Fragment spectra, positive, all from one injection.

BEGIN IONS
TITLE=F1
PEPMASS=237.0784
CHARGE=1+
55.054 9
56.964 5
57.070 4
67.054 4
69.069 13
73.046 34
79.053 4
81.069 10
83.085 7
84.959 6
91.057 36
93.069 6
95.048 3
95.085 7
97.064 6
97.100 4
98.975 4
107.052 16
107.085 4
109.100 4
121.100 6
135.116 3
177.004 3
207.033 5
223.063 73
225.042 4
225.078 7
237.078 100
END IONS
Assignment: Likely siloxane background ion. Confidence 0.95. RT = 3.8 min

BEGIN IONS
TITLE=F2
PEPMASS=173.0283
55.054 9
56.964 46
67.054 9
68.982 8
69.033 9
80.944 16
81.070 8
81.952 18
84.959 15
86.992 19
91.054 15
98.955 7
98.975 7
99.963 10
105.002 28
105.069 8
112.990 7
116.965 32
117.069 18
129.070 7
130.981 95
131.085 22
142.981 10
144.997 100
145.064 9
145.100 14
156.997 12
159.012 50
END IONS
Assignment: Likely inorganic or metal-containing ion. This scan alone may not settle the call. Confidence 0.78. RT = 3.8 min

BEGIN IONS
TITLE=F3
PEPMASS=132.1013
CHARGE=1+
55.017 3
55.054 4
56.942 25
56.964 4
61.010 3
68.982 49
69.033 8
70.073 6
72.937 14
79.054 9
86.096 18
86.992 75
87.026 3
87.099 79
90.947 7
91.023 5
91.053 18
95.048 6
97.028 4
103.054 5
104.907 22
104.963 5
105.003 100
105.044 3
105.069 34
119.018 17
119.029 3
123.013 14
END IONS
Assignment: Composition C6H14NO2+; not identified further. This scan alone may not settle the call. Some main peaks are unassigned, so the spectrum may be mixed. RT = 3.8 min

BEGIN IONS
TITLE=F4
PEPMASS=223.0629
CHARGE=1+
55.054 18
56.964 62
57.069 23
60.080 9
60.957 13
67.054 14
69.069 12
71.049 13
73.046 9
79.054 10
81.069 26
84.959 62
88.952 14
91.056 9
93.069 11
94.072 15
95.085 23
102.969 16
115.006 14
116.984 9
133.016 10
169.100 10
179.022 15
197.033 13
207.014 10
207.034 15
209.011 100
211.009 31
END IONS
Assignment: Small ions: 95.085 C7H11+, 93.069 C7H9+, 81.069 C6H9+, 79.054 C6H7+, 71.049 C4H7O+, 69.069 C5H9+, 67.054 C5H7+, 57.069 C4H9+, 55.054 C4H7+. RT = 3.7 min

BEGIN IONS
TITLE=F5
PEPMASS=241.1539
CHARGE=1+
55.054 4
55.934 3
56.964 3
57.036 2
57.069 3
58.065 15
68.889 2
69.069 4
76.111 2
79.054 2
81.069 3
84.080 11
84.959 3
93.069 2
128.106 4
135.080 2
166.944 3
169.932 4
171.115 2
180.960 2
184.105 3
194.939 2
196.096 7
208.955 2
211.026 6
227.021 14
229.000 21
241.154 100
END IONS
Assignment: Ion formula probably C12H21N2O3+. RT = 3.8 min

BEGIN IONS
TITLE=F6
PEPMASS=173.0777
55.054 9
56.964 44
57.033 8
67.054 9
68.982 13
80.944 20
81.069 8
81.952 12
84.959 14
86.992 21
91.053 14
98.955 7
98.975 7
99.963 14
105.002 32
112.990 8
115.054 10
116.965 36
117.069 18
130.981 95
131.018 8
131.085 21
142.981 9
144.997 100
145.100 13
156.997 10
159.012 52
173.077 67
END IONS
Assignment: Unassigned. RT = 3.8 min

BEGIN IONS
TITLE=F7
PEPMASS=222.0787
51.078 2
55.934 6
56.964 14
57.033 8 C3H5O+
58.041 2
58.065 5
61.010 4
66.912 2
79.053 2
84.959 10
85.028 100 C4H5O2+
90.947 2
91.053 4
98.985 2
99.043 17 C5H7O2+
107.048 3
118.942 3
119.048 3
121.992 3
127.038 6 C6H7O3+ loss of C2H9NOS
129.970 3
135.043 4
145.048 81 C6H9O4+ loss of C2H7NS
146.156 2
163.038 4
175.975 3
205.051 4 C8H13O4S+ loss of NH3
END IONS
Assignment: Composition C8H16NO4S+; not identified further. This scan alone may not settle the call. Confidence 0.95. RT = 3.7 min

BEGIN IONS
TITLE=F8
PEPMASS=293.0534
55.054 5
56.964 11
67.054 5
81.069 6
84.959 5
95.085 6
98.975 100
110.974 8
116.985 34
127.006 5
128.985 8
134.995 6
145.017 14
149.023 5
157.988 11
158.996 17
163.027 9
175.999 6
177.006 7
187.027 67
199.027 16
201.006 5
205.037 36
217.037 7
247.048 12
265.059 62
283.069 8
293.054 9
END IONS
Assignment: Reads as calcium adduct ion (CaC9H17O8+). Confidence 0.69. RT = 3.8 min

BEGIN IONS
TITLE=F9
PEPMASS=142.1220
54.033 8 C3H4N+ loss of C5H12O
55.017 10 C3H3O+ loss of C5H13N
55.054 24 C4H7+ loss of C4H9NO
56.049 28 C3H6N+ loss of C5H10O
56.964 18
57.033 11 C3H5O+ loss of C5H11N
58.065 33 C3H8N+ loss of C5H8O
68.049 44 C4H6N+ loss of C4H10O
69.033 12 C4H5O+ loss of C4H11N
69.069 25 C5H9+ loss of C3H7NO
70.065 100 C4H8N+ loss of C4H8O
72.044 12 C3H6NO+ loss of C5H10
72.080 15 C4H10N+ loss of C4H6O
74.059 15 C3H8NO+ loss of C5H8
82.064 36 C5H8N+ loss of C3H8O
84.044 12 C4H6NO+ loss of C4H10
84.080 46 C5H10N+ loss of C3H6O
86.059 56 C4H8NO+ loss of C4H8
94.064 12 C6H8N+ loss of C2H8O
96.044 23
96.080 64 C6H10N+ loss of C2H6O
100.075 23 C5H10NO+ loss of C3H6
114.054 9
114.091 59 C6H12NO+ loss of C2H4
115.053 75
124.075 10
124.111 7 C8H14N+ loss of H2O
142.122 38 C8H16NO+ precursor
END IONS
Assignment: Ion C8H16NO+, likely [M+H]+ of C8H15NO; structure open. Confidence 0.79. RT = 3.8 min

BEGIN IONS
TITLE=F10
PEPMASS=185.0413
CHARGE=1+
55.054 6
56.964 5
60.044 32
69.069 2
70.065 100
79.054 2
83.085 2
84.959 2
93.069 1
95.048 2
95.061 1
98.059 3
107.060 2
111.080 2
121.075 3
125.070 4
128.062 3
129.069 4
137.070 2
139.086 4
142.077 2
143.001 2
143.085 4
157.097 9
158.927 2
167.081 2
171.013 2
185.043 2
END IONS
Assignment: Small ions: 55.054 C4H7+. RT = 3.8 min

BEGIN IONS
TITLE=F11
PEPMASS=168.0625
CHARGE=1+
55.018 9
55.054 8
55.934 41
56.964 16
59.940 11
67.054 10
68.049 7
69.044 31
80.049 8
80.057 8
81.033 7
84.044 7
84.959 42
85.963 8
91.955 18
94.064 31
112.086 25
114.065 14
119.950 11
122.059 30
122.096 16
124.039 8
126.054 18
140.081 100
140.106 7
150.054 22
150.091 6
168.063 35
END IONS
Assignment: Ion formula probably C6H11NNaO3+. This scan alone may not settle the call. Some main peaks are unassigned, so the spectrum may be mixed. RT = 3.8 min

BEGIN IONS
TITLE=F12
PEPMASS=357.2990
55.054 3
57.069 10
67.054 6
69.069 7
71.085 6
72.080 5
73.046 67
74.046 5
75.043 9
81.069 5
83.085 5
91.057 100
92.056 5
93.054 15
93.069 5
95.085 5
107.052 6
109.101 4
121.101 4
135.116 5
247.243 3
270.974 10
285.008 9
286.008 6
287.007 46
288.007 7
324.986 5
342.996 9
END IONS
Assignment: Ion formula probably C21H41O4+. Some main peaks are unassigned, so the spectrum may be mixed. RT = 3.7 min

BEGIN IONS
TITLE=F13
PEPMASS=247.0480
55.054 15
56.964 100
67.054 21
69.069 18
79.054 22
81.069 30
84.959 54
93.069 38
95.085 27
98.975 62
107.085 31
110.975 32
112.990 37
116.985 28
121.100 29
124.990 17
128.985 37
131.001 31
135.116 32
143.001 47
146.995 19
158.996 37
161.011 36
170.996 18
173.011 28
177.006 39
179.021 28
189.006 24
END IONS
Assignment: Reads as calcium adduct ion (CaC8H15O6+). Confidence 0.56. RT = 3.7 min

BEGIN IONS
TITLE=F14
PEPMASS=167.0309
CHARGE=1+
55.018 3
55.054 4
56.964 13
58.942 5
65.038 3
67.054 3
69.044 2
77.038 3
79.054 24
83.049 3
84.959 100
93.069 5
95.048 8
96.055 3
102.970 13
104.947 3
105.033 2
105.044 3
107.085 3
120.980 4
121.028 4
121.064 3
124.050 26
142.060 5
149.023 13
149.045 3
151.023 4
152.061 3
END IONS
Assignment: Ion formula probably C6H8NaO4+. Some main peaks are unassigned, so the spectrum may be mixed. RT = 3.8 min

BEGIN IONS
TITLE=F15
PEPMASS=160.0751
55.934 5
56.964 13
58.065 4
68.049 4 C4H6N+ loss of C6H4O
69.069 6
70.065 10
72.080 15
81.945 4
91.053 11 C7H7+ loss of C3H3NO
96.080 5
100.075 4
105.069 8 C8H9+ loss of C2HNO
114.037 5
114.091 29
115.053 15 C9H7+ loss of CH3NO
116.057 5
116.966 4
117.057 35 C8H7N+•
117.066 5
118.064 100 C8H8N+ loss of C2H2O
130.064 37 C9H8N+ loss of CH2O
131.072 16 C9H9N+•
131.981 9
132.080 50 C9H10N+ loss of CO
142.064 5 C10H8N+ loss of H2O
142.085 6
143.068 5
160.075 40 C10H10NO+ precursor
END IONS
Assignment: [M+H]+ of C10H9NO; probably Indole-3-acetaldehyde, O=CCc1c[nH]c2ccccc12 or a near isomer. Confidence 0.74. RT = 3.7 min.
Chance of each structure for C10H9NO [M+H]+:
- 39% Indole-3-acetaldehyde, O=CCc1c[nH]c2ccccc12
- 61% something else

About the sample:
Organism or sample type: Homo sapiens
Acquired on: Orbitrap Fusion Lumos
Sample: group: suite 1 material C; extract: cold ethanol protein precipitation; material: plasma (NIST RM 8231 suite); method: C18 HSS T3, positive mode
Project: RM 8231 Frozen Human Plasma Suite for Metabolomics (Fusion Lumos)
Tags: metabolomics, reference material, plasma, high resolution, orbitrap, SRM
